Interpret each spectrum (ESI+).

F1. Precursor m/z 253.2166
57.070/13.9 (C4H9+);67.055/23.2 (C5H7+);69.071/13.6 (C5H9+);71.086/13.7 (C5H11+);81.070/39.5 (C6H9+);95.086/46.7 (C7H11+);105.034/100.0;109.101/25.0 (C8H13+);123.117/13.3 (C9H15+);197.012/17.8
Assignment: Ion formula C16H29O2+; adduct and structure open. Elutes at 330 s.

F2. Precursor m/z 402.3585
96.875/5.9;123.081/5.7;283.263/100.0 (C18H35O2+);402.357/13.2 (C23H48NO4+ (precursor))
Assignment: Tentative composition C23H48NO4+. Elutes at 338 s.

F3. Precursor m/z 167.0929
73.949/3.3;78.103/11.1;96.105/3.6;125.082/100.0 (C5H9N4+ loss of C2H2O);155.812/3.8;159.928/3.6;167.093/10.9 (C7H11N4O+ (precursor))
Assignment: Ion C7H11N4O+, likely [M+H]+ of C7H10N4O; structure open. Elutes at 455 s.
Structure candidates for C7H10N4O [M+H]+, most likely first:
- CC(=O)Nc1ncc(C)c(N)n1 (in silico), p=12%
- CC(=O)Nc1nnc(C)c(C)n1 (in silico), p=5%
- not listed, p=83%

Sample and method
Species: Homo sapiens
Mass spectrometer: Q Exactive
Study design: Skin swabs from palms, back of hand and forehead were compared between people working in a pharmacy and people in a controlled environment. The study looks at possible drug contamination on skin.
Sample metadata: material: skin swab
Data set: Pharm vs Control Skin study
MassIVE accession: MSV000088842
